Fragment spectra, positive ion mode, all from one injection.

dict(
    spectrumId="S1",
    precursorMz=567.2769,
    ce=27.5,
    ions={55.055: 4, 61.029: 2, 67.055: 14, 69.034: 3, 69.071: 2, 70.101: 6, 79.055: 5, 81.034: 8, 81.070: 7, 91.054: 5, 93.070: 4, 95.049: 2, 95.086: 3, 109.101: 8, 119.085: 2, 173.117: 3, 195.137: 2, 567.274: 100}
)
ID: Low-mass fragments fit 173.117 C9H17O3+, 109.101 C8H13+, 95.086 C7H11+, 95.049 C6H7O+, 93.070 C7H9+, 91.054 C7H7+, 81.070 C6H9+, 81.034 C5H5O+, 79.055 C6H7+, 69.034 C4H5O+, 55.055 C4H7+.

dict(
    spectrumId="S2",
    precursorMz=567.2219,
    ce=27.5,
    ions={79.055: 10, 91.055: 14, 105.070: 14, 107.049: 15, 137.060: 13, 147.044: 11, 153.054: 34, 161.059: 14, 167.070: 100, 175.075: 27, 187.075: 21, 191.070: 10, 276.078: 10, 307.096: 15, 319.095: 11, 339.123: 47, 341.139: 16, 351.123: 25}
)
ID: Best ion formula, uncertain: C31H35O10+. Confidence 0.77.
Peak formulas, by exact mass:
- 79.055: C6H7+
- 91.055: C7H7+
- 105.070: C8H9+
- 107.049: C7H7O+
- 137.060: C8H9O2+
- 147.044: C9H7O2+
- 153.054: C8H9O3+
- 161.059: C10H9O2+
- 167.070: C9H11O3+
- 175.075: C11H11O2+
- 187.075: C12H11O2+
- 191.070: C11H11O3+
- 276.078: C18H12O3+•
- 339.123: C20H19O5+
- 341.139: C20H21O5+
- 351.123: C21H19O5+

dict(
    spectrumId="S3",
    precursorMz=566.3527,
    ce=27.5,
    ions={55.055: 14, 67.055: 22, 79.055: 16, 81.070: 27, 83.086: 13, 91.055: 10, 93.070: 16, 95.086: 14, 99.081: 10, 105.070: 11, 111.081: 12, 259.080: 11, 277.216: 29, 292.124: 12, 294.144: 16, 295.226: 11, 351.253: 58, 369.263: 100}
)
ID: Low-mass fragments fit 111.081 C7H11O+, 105.070 C8H9+, 99.081 C6H11O+, 95.086 C7H11+, 93.070 C7H9+, 91.055 C7H7+, 83.086 C6H11+, 81.070 C6H9+.

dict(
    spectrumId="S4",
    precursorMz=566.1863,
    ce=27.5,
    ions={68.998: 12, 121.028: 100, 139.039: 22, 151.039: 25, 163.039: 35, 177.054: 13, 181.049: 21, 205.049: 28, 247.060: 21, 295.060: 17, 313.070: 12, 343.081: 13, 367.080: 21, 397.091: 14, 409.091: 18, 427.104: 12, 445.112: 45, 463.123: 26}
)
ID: Best ion formula, uncertain: C26H32NO13+. Confidence 0.80.
Peak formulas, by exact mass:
- 68.998: C3HO2+
- 121.028: C7H5O2+
- 139.039: C7H7O3+
- 151.039: C8H7O3+
- 163.039: C9H7O3+
- 177.054: C10H9O3+
- 181.049: C9H9O4+
- 205.049: C11H9O4+
- 247.060: C13H11O5+
- 295.060: C17H11O5+
- 445.112: C22H21O10+ loss of C4H11NO3

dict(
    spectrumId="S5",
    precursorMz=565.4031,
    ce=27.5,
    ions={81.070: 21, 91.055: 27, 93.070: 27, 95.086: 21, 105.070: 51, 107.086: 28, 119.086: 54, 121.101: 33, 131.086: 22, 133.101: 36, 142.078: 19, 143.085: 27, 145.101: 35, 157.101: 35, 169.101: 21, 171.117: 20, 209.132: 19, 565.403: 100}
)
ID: [M+H]+ of C40H52O2; a weak lead is CC(C#CC1=C(C)CC(O)CC1(C)C)=CC=CC(C)=CC=CC=C(C)C=CC=C(C)C#CC1C(C)=CC(O)CC1(C)C or something close to it. Confidence 0.51.
Peak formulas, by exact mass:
- 81.070: C6H9+
- 91.055: C7H7+
- 93.070: C7H9+
- 95.086: C7H11+
- 105.070: C8H9+
- 107.086: C8H11+
- 119.086: C9H11+
- 121.101: C9H13+
- 131.086: C10H11+
- 133.101: C10H13+
- 142.078: C11H10+•
- 143.085: C11H11+
- 145.101: C11H13+
- 157.101: C12H13+
- 169.101: C13H13+
- 171.117: C13H15+
- 209.132: C16H17+
- 565.403: C40H53O2+ precursor
Ranked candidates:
- violaxanthin, CC(C=CC=C(C)C=CC12OC1(C)CC(O)CC2(C)C)=CC=CC=C(C)C=CC=C(C)C=CC12OC1(C)CC(O)CC2(C)C as [M+H-2H2O]+, p=0.05
- CC(C#CC1=C(C)CC(O)CC1(C)C)=CC=CC(C)=CC=CC=C(C)C=CC=C(C)C#CC1C(C)=CC(O)CC1(C)C as [M+H]+, p=0.05
- something else, p=0.90

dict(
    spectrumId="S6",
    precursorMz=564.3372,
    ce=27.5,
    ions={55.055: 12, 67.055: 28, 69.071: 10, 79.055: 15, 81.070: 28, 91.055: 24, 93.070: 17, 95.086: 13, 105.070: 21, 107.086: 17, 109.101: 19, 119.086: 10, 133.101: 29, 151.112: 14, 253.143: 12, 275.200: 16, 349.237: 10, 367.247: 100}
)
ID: A weak lead: MGMG 18:3;O2, C27H46O11, [M+NH4]+. Confidence 0.50.
Peak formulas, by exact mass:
- 55.055: C4H7+
- 67.055: C5H7+
- 69.071: C5H9+
- 79.055: C6H7+
- 81.070: C6H9+
- 91.055: C7H7+
- 93.070: C7H9+
- 95.086: C7H11+
- 105.070: C8H9+
- 107.086: C8H11+
- 109.101: C8H13+
- 119.086: C9H11+
- 133.101: C10H13+
- 151.112: C10H15O+
- 253.143: C14H21O4+
- 275.200: C18H27O2+
- 367.247: C21H35O5+ loss of C6H15NO6

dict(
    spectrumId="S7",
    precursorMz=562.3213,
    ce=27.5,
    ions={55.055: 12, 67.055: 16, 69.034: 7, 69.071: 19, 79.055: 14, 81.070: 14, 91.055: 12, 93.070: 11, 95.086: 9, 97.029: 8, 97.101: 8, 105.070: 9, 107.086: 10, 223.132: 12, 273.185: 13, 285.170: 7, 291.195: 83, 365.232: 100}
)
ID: Likely formula C27H44O11 ([M+NH4]+, ion C27H48NO11+). Confidence 0.87.
Peak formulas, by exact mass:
- 55.055: C4H7+
- 67.055: C5H7+
- 69.034: C4H5O+
- 69.071: C5H9+
- 79.055: C6H7+
- 81.070: C6H9+
- 91.055: C7H7+
- 93.070: C7H9+
- 95.086: C7H11+
- 97.029: C5H5O2+
- 97.101: C7H13+
- 105.070: C8H9+
- 107.086: C8H11+
- 223.132: C13H19O3+
- 273.185: C18H25O2+
- 285.170: C15H25O5+
- 291.195: C18H27O3+
- 365.232: C21H33O5+ loss of C6H15NO6

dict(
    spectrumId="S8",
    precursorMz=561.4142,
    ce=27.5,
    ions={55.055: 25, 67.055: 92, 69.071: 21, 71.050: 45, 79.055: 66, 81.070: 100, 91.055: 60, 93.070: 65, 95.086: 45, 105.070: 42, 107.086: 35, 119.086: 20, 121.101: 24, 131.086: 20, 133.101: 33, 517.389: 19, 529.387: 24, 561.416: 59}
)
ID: Best ion formula, uncertain: C34H57O6+. Confidence 0.59.
Peak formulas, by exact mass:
- 55.055: C4H7+
- 67.055: C5H7+
- 69.071: C5H9+
- 71.050: C4H7O+
- 79.055: C6H7+
- 81.070: C6H9+
- 91.055: C7H7+
- 93.070: C7H9+
- 95.086: C7H11+
- 105.070: C8H9+
- 107.086: C8H11+
- 119.086: C9H11+
- 121.101: C9H13+
- 131.086: C10H11+
- 133.101: C10H13+
- 517.389: C32H53O5+ loss of C2H4O
- 561.416: C34H57O6+ precursor

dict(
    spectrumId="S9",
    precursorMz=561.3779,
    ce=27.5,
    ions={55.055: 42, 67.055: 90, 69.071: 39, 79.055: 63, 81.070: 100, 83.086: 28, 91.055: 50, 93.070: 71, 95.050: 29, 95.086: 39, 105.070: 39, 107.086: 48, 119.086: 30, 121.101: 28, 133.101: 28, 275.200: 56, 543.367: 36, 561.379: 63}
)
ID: Likely formula C33H52O7 ([M+H]+, ion C33H53O7+). Confidence 0.72.
Peak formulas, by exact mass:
- 55.055: C4H7+
- 67.055: C5H7+
- 69.071: C5H9+
- 79.055: C6H7+
- 81.070: C6H9+
- 83.086: C6H11+
- 91.055: C7H7+
- 93.070: C7H9+
- 95.050: C6H7O+
- 95.086: C7H11+
- 105.070: C8H9+
- 107.086: C8H11+
- 119.086: C9H11+
- 121.101: C9H13+
- 133.101: C10H13+
- 275.200: C18H27O2+
- 543.367: C33H51O6+ loss of H2O
- 561.379: C33H53O7+ precursor

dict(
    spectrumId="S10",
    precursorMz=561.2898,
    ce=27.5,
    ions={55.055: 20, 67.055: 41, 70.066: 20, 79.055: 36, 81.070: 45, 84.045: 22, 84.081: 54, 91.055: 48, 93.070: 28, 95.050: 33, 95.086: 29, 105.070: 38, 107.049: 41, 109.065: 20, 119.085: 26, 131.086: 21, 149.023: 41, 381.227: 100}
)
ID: Mass differences fit C6H12O6 to 381.227. Low-mass fragments fit 131.086 C10H11+, 119.085 C9H11+, 109.065 C7H9O+, 107.049 C7H7O+, 105.070 C8H9+, 95.086 C7H11+, 95.050 C6H7O+, 93.070 C7H9+, 91.055 C7H7+, 84.081 C5H10N+, 84.045 C4H6NO+, 81.070 C6H9+, 79.055 C6H7+, 70.066 C4H8N+.

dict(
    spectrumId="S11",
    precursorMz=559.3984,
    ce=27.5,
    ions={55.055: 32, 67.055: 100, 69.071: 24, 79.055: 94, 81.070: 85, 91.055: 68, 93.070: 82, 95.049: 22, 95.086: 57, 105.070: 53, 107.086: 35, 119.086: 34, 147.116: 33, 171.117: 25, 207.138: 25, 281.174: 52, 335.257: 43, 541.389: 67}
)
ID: Best ion formula, uncertain: C34H55O6+. Confidence 0.81.
Peak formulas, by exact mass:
- 55.055: C4H7+
- 67.055: C5H7+
- 69.071: C5H9+
- 79.055: C6H7+
- 81.070: C6H9+
- 91.055: C7H7+
- 93.070: C7H9+
- 95.049: C6H7O+
- 95.086: C7H11+
- 105.070: C8H9+
- 107.086: C8H11+
- 119.086: C9H11+
- 147.116: C11H15+
- 171.117: C13H15+
- 207.138: C13H19O2+
- 281.174: C16H25O4+
- 541.389: C34H53O5+ loss of H2O

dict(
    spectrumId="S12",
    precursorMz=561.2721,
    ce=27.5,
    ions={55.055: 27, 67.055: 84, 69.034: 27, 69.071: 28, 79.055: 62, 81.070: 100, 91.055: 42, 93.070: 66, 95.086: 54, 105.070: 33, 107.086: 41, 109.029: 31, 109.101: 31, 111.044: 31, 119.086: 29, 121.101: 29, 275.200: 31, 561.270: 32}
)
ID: Best ion formula, uncertain: C27H45O10S+. Confidence 0.76.
Peak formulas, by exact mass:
- 55.055: C4H7+
- 67.055: C5H7+
- 69.034: C4H5O+
- 69.071: C5H9+
- 79.055: C6H7+
- 81.070: C6H9+
- 91.055: C7H7+
- 93.070: C7H9+
- 95.086: C7H11+
- 105.070: C8H9+
- 107.086: C8H11+
- 109.029: C6H5O2+
- 109.101: C8H13+
- 111.044: C6H7O2+
- 119.086: C9H11+
- 121.101: C9H13+
- 275.200: C18H27O2+
- 561.270: C27H45O10S+ precursor

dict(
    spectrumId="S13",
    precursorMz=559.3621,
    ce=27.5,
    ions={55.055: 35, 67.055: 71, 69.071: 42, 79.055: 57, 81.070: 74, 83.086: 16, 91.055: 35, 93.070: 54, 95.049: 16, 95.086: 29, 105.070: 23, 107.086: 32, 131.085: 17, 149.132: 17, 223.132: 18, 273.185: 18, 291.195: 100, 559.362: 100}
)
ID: Best ion formula, uncertain: C33H51O7+. Confidence 0.81.
Peak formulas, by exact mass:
- 55.055: C4H7+
- 67.055: C5H7+
- 69.071: C5H9+
- 79.055: C6H7+
- 81.070: C6H9+
- 83.086: C6H11+
- 91.055: C7H7+
- 93.070: C7H9+
- 95.049: C6H7O+
- 95.086: C7H11+
- 105.070: C8H9+
- 107.086: C8H11+
- 131.085: C10H11+
- 149.132: C11H17+
- 273.185: C18H25O2+
- 559.362: C33H51O7+ precursor

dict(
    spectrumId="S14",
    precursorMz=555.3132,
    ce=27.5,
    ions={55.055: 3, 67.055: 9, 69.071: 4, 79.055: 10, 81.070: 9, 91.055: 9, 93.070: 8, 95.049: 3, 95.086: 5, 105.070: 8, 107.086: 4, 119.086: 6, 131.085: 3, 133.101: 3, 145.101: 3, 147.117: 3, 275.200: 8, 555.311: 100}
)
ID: Low-mass fragments fit 147.117 C11H15+, 145.101 C11H13+, 131.085 C10H11+, 119.086 C9H11+, 107.086 C8H11+, 105.070 C8H9+, 95.086 C7H11+, 95.049 C6H7O+, 93.070 C7H9+, 91.055 C7H7+, 81.070 C6H9+, 79.055 C6H7+.

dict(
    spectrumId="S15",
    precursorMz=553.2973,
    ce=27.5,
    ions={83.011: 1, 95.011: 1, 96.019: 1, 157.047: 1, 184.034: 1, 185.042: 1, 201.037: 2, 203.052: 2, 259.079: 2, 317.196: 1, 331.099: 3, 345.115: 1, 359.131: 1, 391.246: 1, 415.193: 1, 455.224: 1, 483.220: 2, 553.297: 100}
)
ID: The ion is C27H46NaO10+. Confidence 0.94.
Peak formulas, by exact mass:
- 83.011: C2H4NaO2+
- 95.011: C3H4NaO2+
- 157.047: C5H10NaO4+
- 185.042: C6H10NaO5+
- 201.037: C6H10NaO6+
- 203.052: C6H12NaO6+
- 259.079: C9H16NaO7+
- 317.196: C16H29O6+
- 359.131: C14H24NaO9+ loss of C13H22O
- 391.246: C21H36NaO5+ loss of C6H10O5
- 415.193: C18H32NaO9+ loss of C9H14O
- 483.220: C22H36NaO10+ loss of C5H10
- 553.297: C27H46NaO10+ precursor

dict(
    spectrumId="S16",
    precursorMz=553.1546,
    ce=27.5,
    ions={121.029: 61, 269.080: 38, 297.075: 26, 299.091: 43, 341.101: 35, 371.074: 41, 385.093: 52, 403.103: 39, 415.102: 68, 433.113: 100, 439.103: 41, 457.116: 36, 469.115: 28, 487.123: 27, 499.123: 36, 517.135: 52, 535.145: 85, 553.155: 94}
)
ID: Mass differences fit H2O to 535.145, 2 H2O to 517.135, 3 H2O to 499.123.

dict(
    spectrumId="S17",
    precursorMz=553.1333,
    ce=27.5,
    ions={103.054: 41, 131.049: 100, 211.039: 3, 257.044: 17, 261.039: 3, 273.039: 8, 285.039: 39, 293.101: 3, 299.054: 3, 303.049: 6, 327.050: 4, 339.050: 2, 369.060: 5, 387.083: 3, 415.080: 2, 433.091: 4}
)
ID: [M+H]+ of C28H24O12; best candidate, uncertain: O=C(C=Cc1ccccc1)OC1C(c2c(O)cc3oc4cc(O)c(O)cc4c(=O)c3c2O)OC(CO)C(O)C1O. Confidence 0.67.
Peak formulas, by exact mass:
- 103.054: C8H7+
- 131.049: C9H7O+
- 257.044: C14H9O5+
- 273.039: C14H9O6+
- 285.039: C15H9O6+
- 303.049: C15H11O7+
- 327.050: C17H11O7+
Ranked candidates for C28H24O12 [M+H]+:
- O=C(C=Cc1ccccc1)OC1C(c2c(O)cc3oc4cc(O)c(O)cc4c(=O)c3c2O)OC(CO)C(O)C1O, p=0.67
- O=C(C=Cc1ccccc1)Oc1cc2oc3cc(O)c(O)cc3c(=O)c2c(O)c1C1OC(CO)C(O)C(O)C1O, p=0.04
- O=C(C=Cc1ccccc1)Oc1cc2c(=O)c3c(O)c(C4OC(CO)C(O)C(O)C4O)c(O)cc3oc2cc1O, p=0.03
- something else, p=0.26

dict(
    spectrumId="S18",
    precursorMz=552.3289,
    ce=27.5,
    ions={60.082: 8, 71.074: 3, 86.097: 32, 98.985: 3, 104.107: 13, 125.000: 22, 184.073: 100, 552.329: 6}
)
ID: A weak lead: LPC 18:2;O2, C26H50NO9P, [M+H]+. Confidence 0.90.
Peak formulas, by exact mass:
- 60.082: C3H10N+
- 86.097: C5H12N+
- 104.107: C5H14NO+
- 125.000: C2H6O4P+
- 184.073: C5H15NO4P+
- 552.329: C26H51NO9P+ precursor

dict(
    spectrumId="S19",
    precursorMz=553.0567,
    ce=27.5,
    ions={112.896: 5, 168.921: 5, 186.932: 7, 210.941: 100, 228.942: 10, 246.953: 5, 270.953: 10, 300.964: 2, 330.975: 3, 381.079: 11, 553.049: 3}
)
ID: Reads as inorganic or metal-containing ion. Confidence 0.80.

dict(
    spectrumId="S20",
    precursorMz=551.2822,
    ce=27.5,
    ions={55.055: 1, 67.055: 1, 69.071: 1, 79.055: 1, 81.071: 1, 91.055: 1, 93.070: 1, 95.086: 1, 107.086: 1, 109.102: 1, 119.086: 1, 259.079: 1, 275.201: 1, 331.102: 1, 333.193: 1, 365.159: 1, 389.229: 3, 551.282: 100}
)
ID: Best ion formula, uncertain: C27H44NaO10+. Confidence 0.71.
Peak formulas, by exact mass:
- 55.055: C4H7+
- 67.055: C5H7+
- 69.071: C5H9+
- 79.055: C6H7+
- 81.071: C6H9+
- 91.055: C7H7+
- 93.070: C7H9+
- 95.086: C7H11+
- 107.086: C8H11+
- 109.102: C8H13+
- 119.086: C9H11+
- 259.079: C9H16NaO7+
- 275.201: C18H27O2+
- 331.102: C14H19O9+
- 365.159: C17H26NaO7+ loss of C10H18O3
- 389.229: C21H34NaO5+ loss of C6H10O5
- 551.282: C27H44NaO10+ precursor

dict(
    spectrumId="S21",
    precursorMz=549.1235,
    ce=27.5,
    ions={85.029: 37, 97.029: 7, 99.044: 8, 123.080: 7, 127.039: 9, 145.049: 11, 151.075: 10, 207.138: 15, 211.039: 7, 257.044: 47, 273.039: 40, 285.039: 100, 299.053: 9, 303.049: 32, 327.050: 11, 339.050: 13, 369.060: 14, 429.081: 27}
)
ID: Likely formula C25H24O14 ([M+H]+, ion C25H25O14+). Confidence 0.82.
Peak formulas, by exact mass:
- 85.029: C4H5O2+
- 97.029: C5H5O2+
- 99.044: C5H7O2+
- 123.080: C8H11O+
- 127.039: C6H7O3+
- 145.049: C6H9O4+
- 151.075: C9H11O2+
- 207.138: C13H19O2+
- 211.039: C13H7O3+
- 257.044: C14H9O5+
- 273.039: C14H9O6+
- 285.039: C15H9O6+
- 303.049: C15H11O7+
- 327.050: C17H11O7+
- 339.050: C18H11O7+
- 429.081: C21H17O10+ loss of C4H8O4

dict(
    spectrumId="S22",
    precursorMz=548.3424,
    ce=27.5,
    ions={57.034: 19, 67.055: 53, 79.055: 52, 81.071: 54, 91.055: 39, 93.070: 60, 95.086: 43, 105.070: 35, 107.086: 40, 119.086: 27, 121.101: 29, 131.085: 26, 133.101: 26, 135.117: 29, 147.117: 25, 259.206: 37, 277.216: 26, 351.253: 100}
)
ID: A weak lead: MGMG 18:3;O, C27H46O10, [M+NH4]+. Confidence 0.55.
Peak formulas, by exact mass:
- 57.034: C3H5O+
- 67.055: C5H7+
- 79.055: C6H7+
- 81.071: C6H9+
- 91.055: C7H7+
- 93.070: C7H9+
- 95.086: C7H11+
- 105.070: C8H9+
- 107.086: C8H11+
- 119.086: C9H11+
- 121.101: C9H13+
- 131.085: C10H11+
- 133.101: C10H13+
- 135.117: C10H15+
- 147.117: C11H15+
- 259.206: C18H27O+
- 277.216: C18H29O2+
- 351.253: C21H35O4+ loss of C6H15NO6

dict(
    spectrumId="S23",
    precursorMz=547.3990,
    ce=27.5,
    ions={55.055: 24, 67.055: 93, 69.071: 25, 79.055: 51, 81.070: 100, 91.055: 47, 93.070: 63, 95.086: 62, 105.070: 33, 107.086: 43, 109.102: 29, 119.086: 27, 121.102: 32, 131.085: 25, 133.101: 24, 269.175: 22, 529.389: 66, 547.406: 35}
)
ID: Best ion formula, uncertain: C33H55O6+. Confidence 0.81.
Peak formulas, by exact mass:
- 55.055: C4H7+
- 67.055: C5H7+
- 69.071: C5H9+
- 79.055: C6H7+
- 81.070: C6H9+
- 91.055: C7H7+
- 93.070: C7H9+
- 95.086: C7H11+
- 105.070: C8H9+
- 107.086: C8H11+
- 109.102: C8H13+
- 119.086: C9H11+
- 121.102: C9H13+
- 131.085: C10H11+
- 133.101: C10H13+
- 269.175: C15H25O4+
- 529.389: C33H53O5+ loss of H2O
- 547.406: C33H55O6+ precursor

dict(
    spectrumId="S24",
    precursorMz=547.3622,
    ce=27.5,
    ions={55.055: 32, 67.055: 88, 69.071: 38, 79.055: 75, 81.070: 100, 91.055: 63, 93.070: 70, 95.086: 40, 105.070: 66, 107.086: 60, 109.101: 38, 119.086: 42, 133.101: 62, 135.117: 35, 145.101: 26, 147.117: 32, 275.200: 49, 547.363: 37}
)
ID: Low-mass fragments fit 147.117 C11H15+, 145.101 C11H13+, 135.117 C10H15+, 133.101 C10H13+, 119.086 C9H11+, 109.101 C8H13+, 107.086 C8H11+, 105.070 C8H9+, 95.086 C7H11+, 93.070 C7H9+, 91.055 C7H7+, 81.070 C6H9+, 79.055 C6H7+.

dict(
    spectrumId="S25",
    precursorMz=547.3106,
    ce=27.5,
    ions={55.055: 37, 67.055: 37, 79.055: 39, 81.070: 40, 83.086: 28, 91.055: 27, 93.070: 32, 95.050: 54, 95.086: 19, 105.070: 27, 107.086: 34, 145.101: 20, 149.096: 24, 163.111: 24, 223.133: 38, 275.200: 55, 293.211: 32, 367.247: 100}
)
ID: Likely formula C27H46O11 ([M+H]+, ion C27H47O11+). Confidence 0.86.
Peak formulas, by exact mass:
- 55.055: C4H7+
- 67.055: C5H7+
- 79.055: C6H7+
- 81.070: C6H9+
- 83.086: C6H11+
- 91.055: C7H7+
- 93.070: C7H9+
- 95.050: C6H7O+
- 95.086: C7H11+
- 105.070: C8H9+
- 107.086: C8H11+
- 145.101: C11H13+
- 149.096: C10H13O+
- 163.111: C11H15O+
- 223.133: C13H19O3+
- 275.200: C18H27O2+
- 293.211: C18H29O3+
- 367.247: C21H35O5+ loss of C6H12O6

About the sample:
Species named by the depositors: Bombax ceiba
Instrument: Q Exactive
Study: Reference metabolome of Bombax ceiba, several tissues, redundant spectra removed
